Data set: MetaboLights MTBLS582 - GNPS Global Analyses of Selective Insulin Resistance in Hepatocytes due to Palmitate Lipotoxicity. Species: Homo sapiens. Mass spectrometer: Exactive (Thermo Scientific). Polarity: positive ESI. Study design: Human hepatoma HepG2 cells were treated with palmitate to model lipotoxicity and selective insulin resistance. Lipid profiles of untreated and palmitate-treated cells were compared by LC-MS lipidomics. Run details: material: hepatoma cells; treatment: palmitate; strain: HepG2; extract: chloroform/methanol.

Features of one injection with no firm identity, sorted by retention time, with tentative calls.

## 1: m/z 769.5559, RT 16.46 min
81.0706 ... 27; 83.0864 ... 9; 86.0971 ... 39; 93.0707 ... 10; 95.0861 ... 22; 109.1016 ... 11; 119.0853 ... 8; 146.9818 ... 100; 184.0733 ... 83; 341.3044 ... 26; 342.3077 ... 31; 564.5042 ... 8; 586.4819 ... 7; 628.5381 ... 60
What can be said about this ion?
Precursor loses C2H8NO4P to 628.5381. Tentative composition C43H79NO8P+. What was isolated is the M+1 isotope of that ion. (p = 0.82)

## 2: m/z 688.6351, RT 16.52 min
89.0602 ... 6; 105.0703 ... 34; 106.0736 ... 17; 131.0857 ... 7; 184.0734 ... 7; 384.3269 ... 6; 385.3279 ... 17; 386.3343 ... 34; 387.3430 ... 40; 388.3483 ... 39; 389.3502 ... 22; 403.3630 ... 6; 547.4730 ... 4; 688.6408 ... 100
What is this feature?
Small ions: 131.0857 C10H11+, 105.0703 C8H9+, 89.0602 C4H9O2+.

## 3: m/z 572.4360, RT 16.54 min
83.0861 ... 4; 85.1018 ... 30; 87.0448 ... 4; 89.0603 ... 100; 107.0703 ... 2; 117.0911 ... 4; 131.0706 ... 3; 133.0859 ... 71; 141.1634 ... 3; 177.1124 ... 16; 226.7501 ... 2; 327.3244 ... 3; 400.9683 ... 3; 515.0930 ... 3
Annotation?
Fragments: 177.1124 C8H17O4+, 133.0859 C6H13O3+, 117.0911 C6H13O2+, 89.0603 C4H9O2+, 85.1018 C6H13+, 83.0861 C6H11+. [M+NH4]+ of C28H58O10; a weak lead is CCCCCCCCCCOCCOCCOCCOCCOCCOCCOCCOCCOCCO or something close to it. (p = 0.52).
Structure candidates for C28H58O10 [M+NH4]+, most likely first: CCCCCCCCCCOCCOCCOCCOCCOCCOCCOCCOCCOCCO: 0.32; CC(C)CCCCCCCOCCOCCOCCOCCOCCOCCOCCOCCOCCO: 0.04; not listed: 0.64

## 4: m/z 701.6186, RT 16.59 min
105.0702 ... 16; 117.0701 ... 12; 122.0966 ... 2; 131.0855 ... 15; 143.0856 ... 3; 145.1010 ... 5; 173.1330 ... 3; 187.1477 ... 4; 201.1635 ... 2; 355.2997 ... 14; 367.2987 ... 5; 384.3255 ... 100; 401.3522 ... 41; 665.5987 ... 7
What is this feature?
Peaks explained: 355.2997 C25H39O+, 131.0855 C10H11+, 117.0701 C9H9+, 105.0702 C8H9+. Tentative composition C44H81N2O4+. Class: Fatty Acyls. (p = 0.67).
Structure candidates for C44H80N2O4 [M+H]+, most likely first: CCCCCCC(O)CCCCCCCCCCC(=O)NCc1cccc(CNC(=O)CCCCCCCCCCC(O)CCCCCC)c1: 0.42; not listed: 0.58

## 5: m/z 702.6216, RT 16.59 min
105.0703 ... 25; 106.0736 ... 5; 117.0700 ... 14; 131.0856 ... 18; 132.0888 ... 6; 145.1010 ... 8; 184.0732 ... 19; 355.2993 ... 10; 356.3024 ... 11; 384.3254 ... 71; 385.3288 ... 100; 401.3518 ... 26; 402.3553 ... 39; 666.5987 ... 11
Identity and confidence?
Small ions: 131.0856 C10H11+, 117.0700 C9H9+, 105.0703 C8H9+.

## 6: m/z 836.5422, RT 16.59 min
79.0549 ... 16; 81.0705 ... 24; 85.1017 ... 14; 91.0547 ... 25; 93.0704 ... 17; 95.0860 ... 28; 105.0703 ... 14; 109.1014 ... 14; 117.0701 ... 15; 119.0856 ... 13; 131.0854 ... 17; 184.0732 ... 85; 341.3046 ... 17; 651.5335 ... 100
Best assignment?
Fragment formulas: 184.0732 C5H15NO4P+, 95.0860 C7H11+. Composition C46H79NO10P+; not identified further. Class: Glycerophospholipids. (p = 0.98)

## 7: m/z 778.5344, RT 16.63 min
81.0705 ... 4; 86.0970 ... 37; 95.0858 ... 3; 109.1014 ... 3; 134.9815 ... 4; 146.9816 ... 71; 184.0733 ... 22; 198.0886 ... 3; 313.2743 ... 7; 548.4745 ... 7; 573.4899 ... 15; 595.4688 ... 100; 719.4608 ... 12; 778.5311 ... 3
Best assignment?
Tentative composition C42H78NNaO8P+. (p = 0.51)

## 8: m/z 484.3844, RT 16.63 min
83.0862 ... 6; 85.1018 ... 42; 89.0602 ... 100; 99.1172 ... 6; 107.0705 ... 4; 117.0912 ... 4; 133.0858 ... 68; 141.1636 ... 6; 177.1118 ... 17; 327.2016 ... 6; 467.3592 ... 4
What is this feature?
Fragments: 133.0858 C6H13O3+, 89.0602 C4H9O2+, 85.1018 C6H13+. [M+NH4]+ of C24H50O8; a weak lead is CCCCCCCCCCOCCOCCOCCOCCOCCOCCOCCO or something close to it. Class: Organooxygen compounds. (p = 0.54).
Structure candidates for C24H50O8 [M+NH4]+, most likely first: CCCCCCCCCCOCCOCCOCCOCCOCCOCCOCCO: 0.54; not listed: 0.46

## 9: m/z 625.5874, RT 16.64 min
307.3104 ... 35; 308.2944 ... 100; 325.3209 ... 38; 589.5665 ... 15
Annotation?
Composition C38H77N2O4+; not identified further.

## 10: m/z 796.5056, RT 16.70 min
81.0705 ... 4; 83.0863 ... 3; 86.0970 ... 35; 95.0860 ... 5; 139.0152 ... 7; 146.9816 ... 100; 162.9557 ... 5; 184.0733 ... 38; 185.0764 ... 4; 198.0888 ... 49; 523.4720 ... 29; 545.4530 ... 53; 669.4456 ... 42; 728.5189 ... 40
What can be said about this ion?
Small ions: 95.0860 C7H11+, 86.0970 C5H12N+.

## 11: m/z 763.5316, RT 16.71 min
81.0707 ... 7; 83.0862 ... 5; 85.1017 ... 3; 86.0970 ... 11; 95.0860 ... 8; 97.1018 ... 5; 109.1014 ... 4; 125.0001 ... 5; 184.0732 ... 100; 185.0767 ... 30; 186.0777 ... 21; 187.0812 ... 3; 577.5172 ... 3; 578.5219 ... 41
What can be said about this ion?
Small ions: 95.0860 C7H11+, 86.0970 C5H12N+, 83.0862 C6H11+, 81.0707 C6H9+.

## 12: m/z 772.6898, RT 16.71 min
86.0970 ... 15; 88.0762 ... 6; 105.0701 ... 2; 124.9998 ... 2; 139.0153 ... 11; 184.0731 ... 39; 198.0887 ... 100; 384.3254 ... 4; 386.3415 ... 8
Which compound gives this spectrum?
Small ions: 88.0762 C4H10NO+, 86.0970 C5H12N+.

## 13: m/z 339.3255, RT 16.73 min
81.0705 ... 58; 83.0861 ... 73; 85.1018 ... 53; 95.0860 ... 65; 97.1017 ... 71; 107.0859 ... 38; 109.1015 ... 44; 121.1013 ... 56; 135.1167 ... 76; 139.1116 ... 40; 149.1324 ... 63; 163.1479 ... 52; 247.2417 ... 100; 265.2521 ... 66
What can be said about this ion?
Fragment formulas: 135.1167 C10H15+, 97.1017 C7H13+, 83.0861 C6H11+. Composition C22H43O2+; not identified further. Class: Fatty Acyls. (p = 1.00)

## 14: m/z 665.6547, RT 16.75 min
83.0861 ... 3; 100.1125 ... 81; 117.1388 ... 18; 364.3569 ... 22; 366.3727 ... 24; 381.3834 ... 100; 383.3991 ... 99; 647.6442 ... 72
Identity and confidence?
Likely formula C42H84N2O3 ([M+H]+, ion C42H85N2O3+).

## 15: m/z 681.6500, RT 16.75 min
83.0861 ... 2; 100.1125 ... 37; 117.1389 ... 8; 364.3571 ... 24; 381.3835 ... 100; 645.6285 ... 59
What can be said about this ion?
Composition C42H85N2O4+; not identified further.
